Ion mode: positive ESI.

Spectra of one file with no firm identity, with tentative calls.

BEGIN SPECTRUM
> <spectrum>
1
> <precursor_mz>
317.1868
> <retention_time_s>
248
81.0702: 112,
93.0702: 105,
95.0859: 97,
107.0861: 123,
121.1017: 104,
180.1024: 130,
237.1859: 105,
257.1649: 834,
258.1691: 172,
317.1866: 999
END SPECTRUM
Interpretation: Best ion formula, uncertain: C18H25N2O3+.

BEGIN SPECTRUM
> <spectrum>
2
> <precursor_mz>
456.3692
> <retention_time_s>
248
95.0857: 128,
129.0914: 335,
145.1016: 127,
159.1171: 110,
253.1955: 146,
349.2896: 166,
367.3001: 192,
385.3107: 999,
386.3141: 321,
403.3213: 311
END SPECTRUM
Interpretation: Assigned ions: 403.3213 C26H43O3+, 385.3107 C26H41O2+, 129.0914 C7H13O2+. [M+NH4]+ of C26H46O5; a weak lead is CC(O)C(O)CCC(C)C1CCC2C3C(O)CC4CC(O)CCC4(C)C3CC(O)C12C or something close to it. Class: Steroids and steroid derivatives.
Candidates for C26H46O5 [M+NH4]+, with the chance of each: CC(O)C(O)CCC(C)C1CCC2C3C(O)CC4CC(O)CCC4(C)C3CC(O)C12C (0.22); CC(CCC(O)CCO)C1CCC2C3C(O)CC4CC(O)CCC4(C)C3CC(O)C12C (0.13); none of these (0.65)

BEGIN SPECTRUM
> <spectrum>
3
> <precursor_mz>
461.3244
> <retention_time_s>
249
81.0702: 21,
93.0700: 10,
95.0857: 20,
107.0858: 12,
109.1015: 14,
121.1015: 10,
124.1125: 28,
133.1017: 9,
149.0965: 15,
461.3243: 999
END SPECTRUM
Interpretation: Ion formula C26H46NaO5+; adduct and structure open. Another ion of the same compound would help confirm this.

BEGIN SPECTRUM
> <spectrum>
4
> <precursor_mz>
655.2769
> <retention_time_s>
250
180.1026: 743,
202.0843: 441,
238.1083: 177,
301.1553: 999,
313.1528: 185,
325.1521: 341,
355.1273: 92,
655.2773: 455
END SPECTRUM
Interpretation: Best ion formula, uncertain: C36H39N4O8+.

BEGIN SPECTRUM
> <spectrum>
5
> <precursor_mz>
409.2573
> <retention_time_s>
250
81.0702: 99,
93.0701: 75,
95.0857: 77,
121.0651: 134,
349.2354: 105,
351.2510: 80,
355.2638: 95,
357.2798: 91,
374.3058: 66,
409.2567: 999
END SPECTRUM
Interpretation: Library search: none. No formula scored well. Neutral losses: C2H4O2 to 349.2354. Low-mass fragments fit 121.0651 C8H9O+, 95.0857 C7H11+, 93.0701 C7H9+, 81.0702 C6H9+.

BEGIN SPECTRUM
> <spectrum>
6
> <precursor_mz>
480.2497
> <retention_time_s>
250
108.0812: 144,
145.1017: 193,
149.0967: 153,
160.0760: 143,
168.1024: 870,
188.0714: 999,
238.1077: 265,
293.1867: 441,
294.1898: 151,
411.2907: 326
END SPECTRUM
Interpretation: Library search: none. Tentative formulas, best first: C27H34N3O5+ (84% of fragment height). Low-mass fragments fit 168.1024 C9H14NO2+, 149.0967 C10H13O+, 145.1017 C11H13+, 108.0812 C7H10N+.

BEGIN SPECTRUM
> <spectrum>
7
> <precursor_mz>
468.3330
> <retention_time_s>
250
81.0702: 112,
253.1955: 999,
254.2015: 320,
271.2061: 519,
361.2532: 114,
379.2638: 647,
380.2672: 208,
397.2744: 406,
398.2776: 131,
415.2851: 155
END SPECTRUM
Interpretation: Peaks explained: 397.2744 C26H37O3+, 379.2638 C26H35O2+, 253.1955 C19H25+. Ion C26H46NO6+, likely [M+NH4]+ of C26H42O6; structure open.

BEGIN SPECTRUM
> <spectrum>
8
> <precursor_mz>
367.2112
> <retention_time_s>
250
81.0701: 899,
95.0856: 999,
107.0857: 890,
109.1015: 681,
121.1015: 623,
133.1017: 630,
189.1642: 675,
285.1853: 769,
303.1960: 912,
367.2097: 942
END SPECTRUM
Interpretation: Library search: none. No formula scored well. Neutral losses: CH2O2 + H2O to 303.1960. Low-mass fragments fit 133.1017 C10H13+, 121.1015 C9H13+, 109.1015 C8H13+, 107.0857 C8H11+, 95.0856 C7H11+, 81.0701 C6H9+.
